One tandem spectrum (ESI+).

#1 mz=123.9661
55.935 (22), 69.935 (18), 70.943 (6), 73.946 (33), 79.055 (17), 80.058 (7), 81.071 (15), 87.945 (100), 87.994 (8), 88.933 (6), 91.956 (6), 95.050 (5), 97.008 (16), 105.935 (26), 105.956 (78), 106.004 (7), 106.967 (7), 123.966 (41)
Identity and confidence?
Mass differences fit H2O to 105.956, 2 H2O to 87.945, 3 H2O to 69.935. No confident formula. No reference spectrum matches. Observed at 1.5 min.

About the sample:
Source: Mus musculus
MS platform: Q-Exactive
Study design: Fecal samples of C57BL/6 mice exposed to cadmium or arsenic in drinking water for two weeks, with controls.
Medium: drinking water
Strain: C57BL/6
Method: nanoLC Q-Exactive positive DDA
Time: 2 weeks exposure
Material: feces
Title: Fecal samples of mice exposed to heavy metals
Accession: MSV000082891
